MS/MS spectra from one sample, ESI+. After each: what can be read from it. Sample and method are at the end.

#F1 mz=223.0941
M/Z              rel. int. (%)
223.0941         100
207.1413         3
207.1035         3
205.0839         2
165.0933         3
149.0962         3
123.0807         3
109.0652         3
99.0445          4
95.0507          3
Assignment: Fragment formulas: 149.0962 C10H13O+, 109.0652 C7H9O+, 99.0445 C5H7O2+. C10H16NaO4+; most likely C10H16O4 as [M+Na]+. No structure assigned. RT 1.7 min.

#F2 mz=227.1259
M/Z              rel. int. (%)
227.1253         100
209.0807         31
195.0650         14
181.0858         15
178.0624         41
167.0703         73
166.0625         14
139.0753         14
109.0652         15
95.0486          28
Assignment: The ion is C10H20NaO4+. May be an in-source fragment. RT 1.8 min.

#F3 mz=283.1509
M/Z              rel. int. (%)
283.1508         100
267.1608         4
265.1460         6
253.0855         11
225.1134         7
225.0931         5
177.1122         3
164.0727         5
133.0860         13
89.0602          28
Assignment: Fragment formulas: 177.1122 C8H17O4+, 133.0860 C6H13O3+, 89.0602 C4H9O2+. Ion formula probably C13H24NaO5+. (p = 0.53). RT 1.7 min.

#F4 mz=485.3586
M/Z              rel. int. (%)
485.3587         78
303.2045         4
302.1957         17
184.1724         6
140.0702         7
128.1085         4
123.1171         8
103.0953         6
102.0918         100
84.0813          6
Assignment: Assigned ions: 302.1957 C15H28NO5+, 140.0702 C7H10NO2+, 123.1171 C9H15+, 102.0918 C5H12NO+. Likely CC1(C)CC(OC(=O)CCC(=O)OC2CC(C)(C)N(CCO)C(C)(C)C2)CC(C)(C)N1CCO (C26H48N2O6, [M+H]+). Class: Piperidines. (p = 0.72). RT 1.6 min.
Structure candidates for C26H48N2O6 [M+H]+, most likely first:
  72% CC1(C)CC(OC(=O)CCC(=O)OC2CC(C)(C)N(CCO)C(C)(C)C2)CC(C)(C)N1CCO
  4% CCON1C(C)(C)CC(OC(=O)CCC(=O)OC2CC(C)(C)N(OCC)C(C)(C)C2)CC1(C)C
  24% not listed

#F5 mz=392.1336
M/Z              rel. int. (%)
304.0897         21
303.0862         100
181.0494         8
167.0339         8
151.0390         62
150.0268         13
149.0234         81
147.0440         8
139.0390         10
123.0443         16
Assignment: Fragment formulas: 303.0862 C16H15O6+, 149.0234 C8H5O3+. C19H22NO8+; most likely C19H18O8 as [M+NH4]+. No structure assigned. (p = 0.89). RT 1.6 min.

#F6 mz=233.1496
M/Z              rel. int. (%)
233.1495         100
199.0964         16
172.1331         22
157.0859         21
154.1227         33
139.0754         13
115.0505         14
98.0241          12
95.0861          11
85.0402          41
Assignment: Fragment formulas: 172.1331 C9H18NO2+, 157.0859 C8H13O3+, 154.1227 C9H16NO+, 85.0402 C3H5N2O+. C10H21N2O4+; most likely C10H20N2O4 as [M+H]+. No structure assigned. (p = 0.80). RT 1.7 min.

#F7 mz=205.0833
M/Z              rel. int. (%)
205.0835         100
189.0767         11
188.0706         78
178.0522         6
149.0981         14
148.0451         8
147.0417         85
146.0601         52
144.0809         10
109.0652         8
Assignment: Fragment formulas: 147.0417 C7H8NaO2+, 109.0652 C7H9O+. Ion formula probably C10H14NaO3+. RT 1.4 min.

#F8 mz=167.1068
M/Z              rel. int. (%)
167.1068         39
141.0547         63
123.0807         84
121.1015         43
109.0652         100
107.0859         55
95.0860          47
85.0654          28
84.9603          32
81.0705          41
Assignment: Peaks explained: 109.0652 C7H9O+, 107.0859 C8H11+, 95.0860 C7H11+. C10H15O2+; most likely C10H14O2 as [M+H]+. No structure assigned. (p = 0.86). RT 1.5 min.

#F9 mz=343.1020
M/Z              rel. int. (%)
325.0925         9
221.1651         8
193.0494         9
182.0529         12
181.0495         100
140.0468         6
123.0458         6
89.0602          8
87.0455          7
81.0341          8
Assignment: Fragments: 325.0925 C15H17O8+, 193.0494 C10H9O4+, 181.0495 C9H9O4+, 89.0602 C4H9O2+, 81.0341 C5H5O+. Tentatively COc1cc(C(=O)OCC2OC(O)C(O)C(O)C2O)cc(OC)c1O or a related isomer (C15H20O10, [M+H-H2O]+). (p = 0.57). RT 1.5 min.
Structure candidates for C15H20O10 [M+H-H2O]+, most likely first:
  57% COc1cc(C(=O)OCC2OC(O)C(O)C(O)C2O)cc(OC)c1O
  4% Benzoic acid + 1O, 2MeO, O-Hex, COc1cc(C(=O)OC2OC(CO)C(O)C(O)C2O)cc(OC)c1O
  39% not listed

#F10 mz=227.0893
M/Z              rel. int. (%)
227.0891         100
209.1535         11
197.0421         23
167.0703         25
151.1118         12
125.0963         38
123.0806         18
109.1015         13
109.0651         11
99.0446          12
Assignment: C9H16NaO5+; most likely C9H16O5 as [M+Na]+. No structure assigned. This ion alone may not settle the call. (p = 0.88). RT 1.6 min.

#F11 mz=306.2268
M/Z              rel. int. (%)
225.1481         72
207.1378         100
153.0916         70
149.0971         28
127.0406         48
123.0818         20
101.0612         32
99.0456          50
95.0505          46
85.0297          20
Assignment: Ion formula probably C15H32NO5+. The call may need more than this one scan. RT 1.4 min.

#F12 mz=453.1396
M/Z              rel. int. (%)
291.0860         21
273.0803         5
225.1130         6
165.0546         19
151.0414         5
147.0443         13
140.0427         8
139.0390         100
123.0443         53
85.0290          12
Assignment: Tentatively Catechin 7-O-glucopyranoside, OCC1OC(Oc2cc(O)c3c(c2)OC(c2ccc(O)c(O)c2)C(O)C3)C(O)C(O)C1O or a related isomer (C21H24O11, [M+H]+). Class: Flavonoids. (p = 0.50). RT 1.5 min.
Structure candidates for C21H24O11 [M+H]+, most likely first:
  50% Catechin 7-O-glucopyranoside, OCC1OC(Oc2cc(O)c3c(c2)OC(c2ccc(O)c(O)c2)C(O)C3)C(O)C(O)C1O
  17% Catechin-5-O-glucoside, OCC1OC(Oc2cc(O)cc3c2CC(O)C(c2ccc(O)c(O)c2)O3)C(O)C(O)C1O
  7% Catechin 4'-O-glucopyranoside, OCC1OC(Oc2ccc(C3Oc4cc(O)cc(O)c4CC3O)cc2O)C(O)C(O)C1O
  5% Catechin 3'-glucoside, OCC1OC(Oc2cc(C3Oc4cc(O)cc(O)c4CC3O)ccc2O)C(O)C(O)C1O
  21% not listed

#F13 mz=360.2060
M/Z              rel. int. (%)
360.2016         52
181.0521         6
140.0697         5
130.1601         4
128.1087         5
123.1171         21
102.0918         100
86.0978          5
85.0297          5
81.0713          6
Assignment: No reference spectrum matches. No formula scored well. By mass alone: 123.1171 C9H15+, 102.0918 C5H12NO+. RT 1.4 min.

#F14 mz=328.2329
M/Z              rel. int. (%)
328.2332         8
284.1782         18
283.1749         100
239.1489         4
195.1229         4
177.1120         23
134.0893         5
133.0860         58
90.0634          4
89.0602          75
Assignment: [M+NH4]+ of C14H30O7; best candidate, uncertain: CCOCCOCCOCCOCCOCCOCCO. Class: Organooxygen compounds. (p = 0.62). RT 1.6 min.
Structure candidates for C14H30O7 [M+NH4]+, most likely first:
  62% CCOCCOCCOCCOCCOCCOCCO
  38% not listed

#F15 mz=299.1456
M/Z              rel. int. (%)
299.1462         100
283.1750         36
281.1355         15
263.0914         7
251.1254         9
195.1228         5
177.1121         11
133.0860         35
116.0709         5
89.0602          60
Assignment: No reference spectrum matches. No formula scored well. Mass differences fit H2O to 281.1355. By mass alone: 133.0860 C6H13O3+, 116.0709 C5H10NO2+, 89.0602 C4H9O2+. Commonly read as 133.0860 (polyethylene glycol unit), 89.0602 (polyethylene glycol unit), though other structures fit. RT 1.7 min.

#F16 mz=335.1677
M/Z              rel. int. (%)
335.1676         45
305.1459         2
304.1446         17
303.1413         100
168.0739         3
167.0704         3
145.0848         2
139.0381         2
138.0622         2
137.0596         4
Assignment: Ion formula probably C13H28NaO8+. (p = 0.51). RT 1.7 min.

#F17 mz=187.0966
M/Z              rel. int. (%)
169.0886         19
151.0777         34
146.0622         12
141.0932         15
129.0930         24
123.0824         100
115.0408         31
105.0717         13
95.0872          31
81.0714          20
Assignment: The ion is C9H15O4+. This scan alone may not settle the call. Some main peaks are unassigned, so the spectrum may be mixed. RT 1.5 min.

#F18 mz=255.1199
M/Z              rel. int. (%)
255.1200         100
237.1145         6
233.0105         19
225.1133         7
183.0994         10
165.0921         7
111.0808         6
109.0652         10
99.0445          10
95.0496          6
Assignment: Ion formula probably C11H20NaO5+. This ion alone may not settle the call. RT 1.7 min.

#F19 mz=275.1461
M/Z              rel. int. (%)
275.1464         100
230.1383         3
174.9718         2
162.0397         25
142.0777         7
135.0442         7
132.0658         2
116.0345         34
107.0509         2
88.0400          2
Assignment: The ion is C11H24NaO6+. This ion alone may not settle the call. RT 1.6 min.

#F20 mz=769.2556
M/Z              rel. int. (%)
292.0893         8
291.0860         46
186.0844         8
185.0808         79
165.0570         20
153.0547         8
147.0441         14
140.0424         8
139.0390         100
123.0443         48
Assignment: Fragment formulas: 291.0860 C15H15O6+, 185.0808 C9H13O4+, 153.0547 C8H9O3+, 147.0441 C9H7O2+, 139.0390 C7H7O3+, 123.0443 C7H7O2+. Ion formula probably C35H45O19+. (p = 0.67). RT 1.7 min.

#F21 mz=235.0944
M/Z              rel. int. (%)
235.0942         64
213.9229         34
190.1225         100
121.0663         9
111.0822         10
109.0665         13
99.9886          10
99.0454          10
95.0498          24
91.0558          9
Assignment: Ion formula probably C11H16NaO4+. This ion alone may not settle the call. Some main peaks are unassigned, so the spectrum may be mixed. RT 1.4 min.

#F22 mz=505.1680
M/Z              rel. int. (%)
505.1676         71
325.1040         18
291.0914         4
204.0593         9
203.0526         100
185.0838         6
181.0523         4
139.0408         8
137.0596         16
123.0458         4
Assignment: Fragment formulas: 325.1040 C17H18NaO5+, 203.0526 C6H12NaO6+, 137.0596 C8H9O2+. Tentatively Hovetrichoside A, COc1cc(C(CO)C(OC2OC(CO)C(O)C(O)C2O)c2ccc(O)c(OC)c2)ccc1O or a related isomer (C23H30O11, [M+Na]+). Class: Stilbenes. (p = 0.62). RT 1.7 min.
Structure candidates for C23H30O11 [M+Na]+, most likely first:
  62% Hovetrichoside A, COc1cc(C(CO)C(OC2OC(CO)C(O)C(O)C2O)c2ccc(O)c(OC)c2)ccc1O
  38% not listed

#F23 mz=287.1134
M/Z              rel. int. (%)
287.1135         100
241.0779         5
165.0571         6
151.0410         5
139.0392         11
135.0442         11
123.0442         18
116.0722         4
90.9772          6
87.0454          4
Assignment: Ion formula probably C13H19O7+. RT 1.4 min.

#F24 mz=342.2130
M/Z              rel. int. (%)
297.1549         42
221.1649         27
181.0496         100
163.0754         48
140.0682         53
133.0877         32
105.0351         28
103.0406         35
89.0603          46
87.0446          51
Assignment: C14H32NO8+; most likely C14H28O8 as [M+NH4]+. No structure assigned. This scan alone may not settle the call. (p = 0.90). RT 1.5 min.

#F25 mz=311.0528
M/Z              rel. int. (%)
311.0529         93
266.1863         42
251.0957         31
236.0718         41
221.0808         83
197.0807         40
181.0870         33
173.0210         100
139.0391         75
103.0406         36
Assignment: The ion is C15H12NaO6+. This ion alone may not settle the call. RT 1.7 min.

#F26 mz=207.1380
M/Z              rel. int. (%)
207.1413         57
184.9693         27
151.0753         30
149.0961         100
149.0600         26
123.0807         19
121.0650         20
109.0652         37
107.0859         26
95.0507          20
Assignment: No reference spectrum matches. Tentative formulas, best first: C13H19O2+ 0.75. If C13H19O2+: assigned ions: 151.0753 C9H11O2+, 149.0961 C10H13O+, 149.0600 C9H9O2+, 121.0650 C8H9O+, 109.0652 C7H9O+, 107.0859 C8H11+. Mass differences fit C4H8 to 151.0753. RT 1.5 min.

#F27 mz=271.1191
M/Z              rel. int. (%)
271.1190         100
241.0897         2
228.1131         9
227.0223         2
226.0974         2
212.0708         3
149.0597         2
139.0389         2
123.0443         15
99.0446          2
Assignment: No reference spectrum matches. Tentative formulas, best first: C14H15N4O2+ 0.87. The first would be C14H14N4O2 as [M+H]+. If C14H15N4O2+: main product ions: 228.1131 C13H14N3O+, 123.0443 C7H7O2+. Mass differences fit HNCO to 228.1131, CH3NO to 226.0974. RT 1.7 min.

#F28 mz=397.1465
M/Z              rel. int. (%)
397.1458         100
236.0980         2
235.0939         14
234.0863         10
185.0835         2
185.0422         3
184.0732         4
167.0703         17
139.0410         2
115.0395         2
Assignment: Peaks explained: 235.0939 C11H16NaO4+, 185.0422 C6H10NaO5+, 167.0703 C9H11O3+, 115.0395 C5H7O3+. C17H26NaO9+; most likely C17H26O9 as [M+Na]+. No structure assigned. (p = 0.76). RT 1.8 min.
Structure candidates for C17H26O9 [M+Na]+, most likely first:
  25% Dihydrosyringin, COc1cc(CCCO)cc(OC)c1OC1OC(CO)C(O)C(O)C1O
  75% not listed

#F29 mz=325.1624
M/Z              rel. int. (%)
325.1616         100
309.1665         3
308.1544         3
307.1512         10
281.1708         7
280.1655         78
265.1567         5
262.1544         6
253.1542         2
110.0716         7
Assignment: C15H26NaO6+; most likely C15H26O6 as [M+Na]+. No structure assigned. This scan alone may not settle the call. (p = 0.75). RT 1.7 min.

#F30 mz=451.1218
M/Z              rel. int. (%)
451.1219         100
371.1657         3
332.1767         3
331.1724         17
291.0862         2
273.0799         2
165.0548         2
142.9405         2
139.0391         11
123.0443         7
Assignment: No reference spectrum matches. No formula scored well. Mass differences fit SO3 to 371.1657. By mass alone: 139.0391 C7H7O3+, 123.0443 C7H7O2+. RT 1.7 min.

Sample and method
Listed for the study as a whole: Homo sapiens, environmental samples
Mass spectrometer: Orbitrap (Q-Exactive)
Study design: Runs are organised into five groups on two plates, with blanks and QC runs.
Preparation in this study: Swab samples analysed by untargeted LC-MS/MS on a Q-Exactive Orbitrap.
Sample metadata: material: swab
MassIVE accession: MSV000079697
